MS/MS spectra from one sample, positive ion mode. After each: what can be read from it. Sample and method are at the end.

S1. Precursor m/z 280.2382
280.238  100 precursor
212.176  38 C11H22N3O+ (C5H8 lost)
144.113  29 C6H14N3O+
128.118  8 C6H14N3+
196.181  3 C11H22N3+ (C5H8O lost)
126.103  3 C6H12N3+
85.065  2 C5H9O+
84.081  1
80.948  1
124.087  1
149.024  1
91.951  1
Call: Ion C16H30N3O+, likely [M+H]+ of C16H29N3O; structure open. Retention time: 383 s.

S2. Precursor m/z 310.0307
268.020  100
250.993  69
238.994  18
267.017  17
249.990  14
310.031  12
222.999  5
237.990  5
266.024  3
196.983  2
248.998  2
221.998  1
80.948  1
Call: Losses from the precursor: C2H2O to 268.020. Tentative formulas, best first: C11H8N3O8+ 0.40. Retention time: 320 s.

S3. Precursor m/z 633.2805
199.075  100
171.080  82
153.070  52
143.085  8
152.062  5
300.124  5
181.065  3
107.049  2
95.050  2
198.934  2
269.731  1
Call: Small ions: 143.085 C11H11+. Tentative formulas, best first: C35H41N2O9+ 0.24. Retention time: 412 s.

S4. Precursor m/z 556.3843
538.374  100 C30H52NO7+ (H2O lost)
556.385  40 precursor
236.149  14 C10H22NO5+
303.232  10 C20H31O2+
275.237  8 C19H31O+
100.112  6 C6H14N+
144.102  4 C7H14NO2+
162.113  3
80.948  2
135.117  2
109.102  1
195.059  1
151.112  1
394.850  1
95.086  1
91.098  1
227.132  1
Call: Best ion formula, uncertain: C30H54NO8+. Retention time: 432 s.

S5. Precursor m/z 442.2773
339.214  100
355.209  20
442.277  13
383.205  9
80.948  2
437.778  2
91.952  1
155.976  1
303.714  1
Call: Tentative formulas, best first: C21H41NNaO7+ 0.40; C27H40NO2S+ 0.19. Retention time: 350 s.

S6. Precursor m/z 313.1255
313.125  100 precursor
209.078  39 C9H14NaO4+
213.073  23 C8H14NaO5+
127.037  2 C4H8NaO3+
248.900  2
102.938  1
95.995  1
Call: [M+Na]+ of C13H22O7; best candidate, uncertain: COC(=O)CC(C)OC(=O)CC(C)OC(=O)CC(C)O. Retention time: 365 s.
Possible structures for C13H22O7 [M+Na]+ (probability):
  COC(=O)CC(C)OC(=O)CC(C)OC(=O)CC(C)O 0.61
  not listed 0.39

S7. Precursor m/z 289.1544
90.977  100
271.144  73 C16H19N2O2+ (H2O lost)
289.155  58 precursor
256.120  48 C15H16N2O2+•
243.149  46 C15H19N2O+ (CH2O2 lost)
220.934  34
227.081  17 C13H11N2O2+ (C3H10O lost)
242.104  13
214.110  9
272.128  7 C16H18NO3+ (NH3 lost)
138.092  7 C8H12NO+
244.134  6 C15H18NO2+ (CH3NO lost)
230.118  6 C14H16NO2+ (C2H5NO lost)
255.114  6 C15H15N2O2+ (CH6O lost)
228.089  6
228.126  5
110.060  5 C6H8NO+
229.159  4
Call: Composition C16H21N2O3+; not identified further. Retention time: 369 s.

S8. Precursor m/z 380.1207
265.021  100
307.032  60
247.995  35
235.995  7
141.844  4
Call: Unassigned. Retention time: 320 s.

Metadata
Source given for the study: environmental samples
Mass spectrometer: Q Exactive
Preparation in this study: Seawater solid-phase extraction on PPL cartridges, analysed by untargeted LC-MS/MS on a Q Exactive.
Material: coastal sea water DOM
Extract: PPL solid-phase extraction
Dataset: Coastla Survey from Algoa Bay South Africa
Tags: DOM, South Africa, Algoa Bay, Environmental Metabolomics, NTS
